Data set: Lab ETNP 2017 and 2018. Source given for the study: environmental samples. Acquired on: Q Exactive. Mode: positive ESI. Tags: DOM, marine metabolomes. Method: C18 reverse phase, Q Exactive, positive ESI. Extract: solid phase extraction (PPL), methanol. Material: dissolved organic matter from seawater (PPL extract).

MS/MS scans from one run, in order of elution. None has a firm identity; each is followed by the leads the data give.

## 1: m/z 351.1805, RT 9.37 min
351.1825|20 (C19H27O6+ (precursor)); 319.2382|100; 291.2437|34; 273.1492|19 (C17H21O3+); 259.1340|16 (C16H19O3+); 231.1378|16 (C15H19O2+); 213.1287|13; 199.1118|12 (C14H15O+); 171.1169|18 (C13H15+); 157.1014|11 (C12H13+); 145.1011|13 (C11H13+); 133.1018|14 (C10H13+); 119.0857|15 (C9H11+); 107.0857|12 (C8H11+)
ID: Tentative composition C19H27O6+. (p = 0.82)

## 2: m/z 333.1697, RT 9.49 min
333.1685|100 (C19H25O5+ (precursor)); 315.1957|55; 315.1587|29 (C19H23O4+); 301.1445|30 (C18H21O4+); 287.2005|35; 273.1848|33; 273.1492|41 (C17H21O3+); 259.1327|29 (C16H19O3+); 255.1381|41 (C17H19O2+); 241.1227|36 (C16H17O2+); 213.1273|44 (C15H17O+); 199.1116|36 (C14H15O+); 171.1171|30 (C13H15+); 157.1012|37 (C12H13+)
ID: Ion formula C19H25O5+; adduct and structure open. (p = 1.00)

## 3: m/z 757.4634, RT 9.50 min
757.4646|100 (C42H65N2O10+ (precursor)); 739.4554|11 (C42H63N2O9+); 721.4451|2 (C42H61N2O8+); 697.4430|31 (C40H61N2O8+); 687.8563|1; 679.4327|13 (C40H59N2O7+); 661.4223|3 (C40H57N2O6+); 609.2524|1; 248.2011|2 (C16H26NO+); 231.2515|1; 230.2486|5 (C14H32NO+); 112.1120|2 (C7H14N+); 110.0969|1; 98.0967|2 (C6H12N+)
ID: C42H65N2O10+; most likely C42H64N2O10 as [M+H]+. No structure assigned. (p = 0.72).
Candidates for C42H64N2O10 [M+H]+, with the chance of each: CNCCNCC1(O)C2OC(=O)C=C2C2C(CC3(O)C2(C)CCC2C3(O)CC3CC(C(C)C4CCCC4)CCC4C(O)CCC2(C=O)C34OC(C)=O)C1O (in silico) 0.05; CNCCNCC1(O)C2OC(=O)C=C2C2C(CC3(OC(C)=O)C2(C)CCC2C3(O)CC3CC(C(C)C4CCCC4)CCC4C(O)CCC2(C=O)C34O)C1O (in silico) 0.03; CNCCNCC1(O)C2OC(=O)C=C2C2C(CC3(O)C2(C)CCC2C3(O)CC3CC(C(C)C4CCCC4)CCC4C(OC(C)=O)CCC2(C=O)C34O)C1O (in silico) 0.03; something else 0.89
